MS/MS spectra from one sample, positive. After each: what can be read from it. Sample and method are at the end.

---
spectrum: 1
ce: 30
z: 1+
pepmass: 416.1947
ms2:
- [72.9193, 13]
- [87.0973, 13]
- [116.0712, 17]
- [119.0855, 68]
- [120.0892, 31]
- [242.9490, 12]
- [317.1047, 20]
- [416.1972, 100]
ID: Fragments with one fitting formula: 119.0855 C9H11+, 116.0712 C5H10NO2+. Formula: undetermined. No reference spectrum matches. Retention time: 24 s.

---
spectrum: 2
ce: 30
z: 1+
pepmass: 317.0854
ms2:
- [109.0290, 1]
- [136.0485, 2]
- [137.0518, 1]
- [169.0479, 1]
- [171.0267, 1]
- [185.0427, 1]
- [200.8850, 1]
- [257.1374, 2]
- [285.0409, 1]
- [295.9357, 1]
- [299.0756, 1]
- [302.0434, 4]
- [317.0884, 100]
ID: Losses from the precursor: H2O to 299.0756, C5H8O4 to 185.0427, C6H10O4 to 171.0267. Fragments with one fitting formula: 109.0290 C6H5O2+. Formula: undetermined. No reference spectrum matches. Retention time: 24 s.

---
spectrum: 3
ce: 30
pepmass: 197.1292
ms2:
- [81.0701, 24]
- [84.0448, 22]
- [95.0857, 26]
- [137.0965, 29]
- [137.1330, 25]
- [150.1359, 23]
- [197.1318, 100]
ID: Ion formula probably C10H17N2O2+. (p = 0.89) The spectrum may be mixed. Retention time: 27 s.
Peak formulas, by exact mass: m/z 81.0701 C6H9+; m/z 84.0448 C4H6NO+; m/z 95.0857 C7H11+; m/z 137.0965 C9H13O+ (CH4N2O lost)
Structure candidates for C10H16N2O2 [M+H]+, most likely first: 0.11 2-amino-N-(2'-(cyclohex-2''-enyl)acetyl)acetimide, NCC(=O)NC(=O)CC1C=CCCC1; 0.89 not listed

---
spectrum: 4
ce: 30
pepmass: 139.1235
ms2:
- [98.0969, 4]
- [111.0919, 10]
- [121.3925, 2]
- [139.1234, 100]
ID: Ion formula C8H15N2+; adduct and structure open. (p = 0.99). Retention time: 117 s.
Peak formulas, by exact mass: m/z 98.0969 C6H12N+ (C2H3N lost); m/z 111.0919 C6H11N2+ (C2H4 lost); m/z 139.1234 C8H15N2+ (precursor)

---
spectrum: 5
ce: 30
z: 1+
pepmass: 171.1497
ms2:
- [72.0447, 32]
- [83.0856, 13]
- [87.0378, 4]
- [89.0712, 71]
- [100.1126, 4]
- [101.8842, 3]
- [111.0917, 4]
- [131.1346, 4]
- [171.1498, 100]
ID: Ion C9H19N2O+, likely [M+H]+ of C9H18N2O; structure open. (p = 0.90). Retention time: 131 s.
Peak formulas, by exact mass: m/z 72.0447 C3H6NO+ (C6H13N lost); m/z 83.0856 C6H11+ (C3H8N2O lost); m/z 89.0712 C3H9N2O+ (C6H10 lost); m/z 100.1126 C6H14N+ (C3H5NO lost); m/z 111.0917 C6H11N2+ (C3H8O lost); m/z 171.1498 C9H19N2O+ (precursor)
Structure candidates for C9H18N2O [M+H]+, most likely first: 0.14 3-Cyclohexyl-1,1-dimethylurea, CN(C)C(=O)NC1CCCCC1; 0.86 not listed

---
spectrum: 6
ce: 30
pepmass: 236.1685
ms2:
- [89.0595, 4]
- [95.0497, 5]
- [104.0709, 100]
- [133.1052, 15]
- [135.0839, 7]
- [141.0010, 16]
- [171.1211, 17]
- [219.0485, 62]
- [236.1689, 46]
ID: Fragments with one fitting formula: 104.0709 C4H10NO2+. Formula: undetermined. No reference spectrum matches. The spectrum may be mixed. Retention time: 171 s.

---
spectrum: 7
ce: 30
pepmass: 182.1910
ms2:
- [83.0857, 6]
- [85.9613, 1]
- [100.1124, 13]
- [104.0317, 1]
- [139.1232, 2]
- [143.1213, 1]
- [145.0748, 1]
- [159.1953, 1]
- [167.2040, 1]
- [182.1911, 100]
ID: Ion formula C12H24N+; adduct and structure open. A better scan would help confirm this. (p = 0.98). Retention time: 322 s.
Peak formulas, by exact mass: m/z 83.0857 C6H11+ (C6H13N lost); m/z 100.1124 C6H14N+ (C6H10 lost); m/z 182.1911 C12H24N+ (precursor)

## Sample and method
Sample origin: Homo sapiens
Instrument: Thermo Q Exactive Plus Orbitrap
This injection: material: jejunum lumen supernatant; time: time point 6; method: CSH, positive mode; factor: Time point 6
Study: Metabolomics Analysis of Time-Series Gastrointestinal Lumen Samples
